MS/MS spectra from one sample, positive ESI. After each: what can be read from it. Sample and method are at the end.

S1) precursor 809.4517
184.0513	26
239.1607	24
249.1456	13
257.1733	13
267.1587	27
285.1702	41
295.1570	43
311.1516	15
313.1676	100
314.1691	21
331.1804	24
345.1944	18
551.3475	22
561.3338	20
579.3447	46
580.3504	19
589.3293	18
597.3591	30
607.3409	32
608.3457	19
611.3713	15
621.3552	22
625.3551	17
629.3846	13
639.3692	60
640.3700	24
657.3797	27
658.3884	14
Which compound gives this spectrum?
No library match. Formula: undetermined. Losses from the precursor: C6H12O6 to 629.3846. Retention time: 6.8 min.

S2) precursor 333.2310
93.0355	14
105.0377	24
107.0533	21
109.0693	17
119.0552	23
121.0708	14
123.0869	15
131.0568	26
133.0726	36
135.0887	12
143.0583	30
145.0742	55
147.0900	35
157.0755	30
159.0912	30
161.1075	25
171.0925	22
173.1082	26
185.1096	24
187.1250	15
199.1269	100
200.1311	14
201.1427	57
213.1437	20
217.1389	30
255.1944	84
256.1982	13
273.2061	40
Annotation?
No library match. Formula: undetermined. Fragments with one fitting formula: 161.1075 C10H13N2+, 159.0912 C10H11N2+, 157.0755 C10H9N2+. Retention time: 6.5 min.

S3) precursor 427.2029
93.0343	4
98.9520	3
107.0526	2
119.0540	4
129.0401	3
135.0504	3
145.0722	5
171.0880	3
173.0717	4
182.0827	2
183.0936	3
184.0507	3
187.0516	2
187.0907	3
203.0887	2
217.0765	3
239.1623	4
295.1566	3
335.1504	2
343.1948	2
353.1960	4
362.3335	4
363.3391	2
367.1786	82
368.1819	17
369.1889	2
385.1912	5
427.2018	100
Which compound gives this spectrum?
Tentative composition C27H27N2O3+. Retention time: 7.3 min.

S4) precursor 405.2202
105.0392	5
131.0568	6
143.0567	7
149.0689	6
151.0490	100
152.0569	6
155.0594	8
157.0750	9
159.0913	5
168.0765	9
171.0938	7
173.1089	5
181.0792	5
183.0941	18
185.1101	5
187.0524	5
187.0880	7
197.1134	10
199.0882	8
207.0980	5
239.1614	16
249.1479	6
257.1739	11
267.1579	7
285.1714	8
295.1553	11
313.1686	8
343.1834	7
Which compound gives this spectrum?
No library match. Formula: undetermined. Fragments with one fitting formula: 168.0765 C7H10N3O2+, 159.0913 C10H11N2+. Retention time: 6.9 min.

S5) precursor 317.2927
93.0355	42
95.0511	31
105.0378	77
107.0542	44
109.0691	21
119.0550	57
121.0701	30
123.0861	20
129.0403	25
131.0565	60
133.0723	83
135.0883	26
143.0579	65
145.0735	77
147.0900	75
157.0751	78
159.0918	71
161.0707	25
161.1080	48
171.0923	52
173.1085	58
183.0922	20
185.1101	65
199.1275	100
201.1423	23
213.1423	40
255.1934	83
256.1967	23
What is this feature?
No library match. Formula: undetermined. Retention time: 6.6 min.

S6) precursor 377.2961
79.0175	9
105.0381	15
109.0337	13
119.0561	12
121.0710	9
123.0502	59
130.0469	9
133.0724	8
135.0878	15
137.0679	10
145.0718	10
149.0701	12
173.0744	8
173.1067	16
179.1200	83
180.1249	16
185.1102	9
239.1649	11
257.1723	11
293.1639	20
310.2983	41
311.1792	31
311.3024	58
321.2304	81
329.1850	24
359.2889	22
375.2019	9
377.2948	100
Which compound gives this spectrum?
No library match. Formula: undetermined. Fragments with one fitting formula: 173.1067 C11H13N2+, 79.0175 C5H3O+. Retention time: 7.0 min.

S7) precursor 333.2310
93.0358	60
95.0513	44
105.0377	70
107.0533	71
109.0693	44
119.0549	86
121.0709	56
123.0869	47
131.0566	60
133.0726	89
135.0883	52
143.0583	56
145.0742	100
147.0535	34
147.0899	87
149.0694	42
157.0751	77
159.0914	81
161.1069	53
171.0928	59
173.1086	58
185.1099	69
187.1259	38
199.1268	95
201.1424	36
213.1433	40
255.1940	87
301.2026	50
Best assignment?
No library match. Formula: undetermined. Fragments with one fitting formula: 161.1069 C10H13N2+, 159.0914 C10H11N2+. Retention time: 6.5 min.

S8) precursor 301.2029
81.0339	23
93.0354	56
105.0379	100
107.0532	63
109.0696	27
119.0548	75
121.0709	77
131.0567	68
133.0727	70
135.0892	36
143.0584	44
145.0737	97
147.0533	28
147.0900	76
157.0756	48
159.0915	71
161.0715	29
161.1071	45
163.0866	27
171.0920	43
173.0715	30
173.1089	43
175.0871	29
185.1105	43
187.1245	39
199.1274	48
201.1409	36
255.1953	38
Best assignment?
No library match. Formula: undetermined. Fragments with one fitting formula: 171.0920 C11H11N2+, 161.1071 C10H13N2+, 159.0915 C10H11N2+, 157.0756 C10H9N2+, 81.0339 C5H5O+. Retention time: 6.5 min.

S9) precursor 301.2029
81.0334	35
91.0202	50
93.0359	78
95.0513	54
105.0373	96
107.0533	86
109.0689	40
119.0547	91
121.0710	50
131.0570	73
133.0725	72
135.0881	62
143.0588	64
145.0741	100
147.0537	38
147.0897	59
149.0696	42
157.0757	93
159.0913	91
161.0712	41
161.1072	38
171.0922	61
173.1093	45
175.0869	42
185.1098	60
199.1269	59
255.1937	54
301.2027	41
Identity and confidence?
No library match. Formula: undetermined. Fragments with one fitting formula: 171.0922 C11H11N2+, 161.1072 C10H13N2+, 159.0913 C10H11N2+, 157.0757 C10H9N2+, 81.0334 C5H5O+. Retention time: 6.6 min.

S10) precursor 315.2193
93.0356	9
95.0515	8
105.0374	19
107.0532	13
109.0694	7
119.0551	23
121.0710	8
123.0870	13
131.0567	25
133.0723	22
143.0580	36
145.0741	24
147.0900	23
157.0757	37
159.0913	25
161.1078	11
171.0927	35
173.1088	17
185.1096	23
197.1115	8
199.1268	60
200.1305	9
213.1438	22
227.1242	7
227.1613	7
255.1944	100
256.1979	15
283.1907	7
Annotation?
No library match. Formula: undetermined. Fragments with one fitting formula: 161.1078 C10H13N2+, 159.0913 C10H11N2+, 157.0757 C10H9N2+. Retention time: 6.7 min.

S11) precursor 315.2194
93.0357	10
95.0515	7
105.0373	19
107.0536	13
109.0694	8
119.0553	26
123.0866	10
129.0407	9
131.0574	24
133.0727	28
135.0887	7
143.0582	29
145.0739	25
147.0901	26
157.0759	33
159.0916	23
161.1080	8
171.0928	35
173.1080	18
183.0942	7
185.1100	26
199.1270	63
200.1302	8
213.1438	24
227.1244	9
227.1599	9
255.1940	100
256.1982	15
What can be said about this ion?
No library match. Formula: undetermined. Fragments with one fitting formula: 159.0916 C10H11N2+, 157.0759 C10H9N2+. Retention time: 6.6 min.

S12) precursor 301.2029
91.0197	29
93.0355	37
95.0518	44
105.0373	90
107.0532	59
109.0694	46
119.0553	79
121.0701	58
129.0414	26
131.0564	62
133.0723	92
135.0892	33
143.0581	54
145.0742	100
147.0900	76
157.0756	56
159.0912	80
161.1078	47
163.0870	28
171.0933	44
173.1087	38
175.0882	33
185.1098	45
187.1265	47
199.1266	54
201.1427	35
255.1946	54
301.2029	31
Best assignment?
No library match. Formula: undetermined. Fragments with one fitting formula: 161.1078 C10H13N2+, 159.0912 C10H11N2+, 157.0756 C10H9N2+. Retention time: 6.5 min.

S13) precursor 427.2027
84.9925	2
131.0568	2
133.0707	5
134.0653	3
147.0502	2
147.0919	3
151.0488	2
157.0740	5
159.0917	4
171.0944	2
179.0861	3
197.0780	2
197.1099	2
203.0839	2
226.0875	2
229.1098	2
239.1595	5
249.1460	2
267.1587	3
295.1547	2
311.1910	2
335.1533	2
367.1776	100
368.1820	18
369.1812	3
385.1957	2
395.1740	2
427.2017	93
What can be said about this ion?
Tentative composition C27H27N2O3+. Retention time: 7.0 min.

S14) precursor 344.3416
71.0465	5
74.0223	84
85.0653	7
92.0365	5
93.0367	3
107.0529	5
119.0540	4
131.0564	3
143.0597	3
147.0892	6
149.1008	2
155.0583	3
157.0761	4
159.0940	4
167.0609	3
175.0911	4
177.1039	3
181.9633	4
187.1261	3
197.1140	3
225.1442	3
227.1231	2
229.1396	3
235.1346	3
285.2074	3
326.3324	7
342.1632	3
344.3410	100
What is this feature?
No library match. Formula: undetermined. Fragments with one fitting formula: 85.0653 C5H9O+. Retention time: 6.8 min.

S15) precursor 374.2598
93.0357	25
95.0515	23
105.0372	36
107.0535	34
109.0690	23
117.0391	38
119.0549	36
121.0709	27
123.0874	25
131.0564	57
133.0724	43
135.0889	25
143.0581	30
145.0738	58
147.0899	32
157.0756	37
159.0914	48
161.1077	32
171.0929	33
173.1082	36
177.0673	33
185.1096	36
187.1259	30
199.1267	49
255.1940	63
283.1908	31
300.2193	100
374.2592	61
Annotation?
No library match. Formula: undetermined. Fragments with one fitting formula: 161.1077 C10H13N2+, 159.0914 C10H11N2+, 157.0756 C10H9N2+. Retention time: 6.6 min.

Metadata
Source: Sarcophyton glaucum
Mass spectrometer: maXis
Run details: setting: Peleliu; strain: S. glaucum clade F; extract: dichloromethane-methanol (1:1); latitude and longitude as deposited: 6.98 N, 134.22 E; method: C18 reverse phase, ESI positive, maXis; material: soft coral crude extract
Dataset: Sarcophyton coral samples from Palau
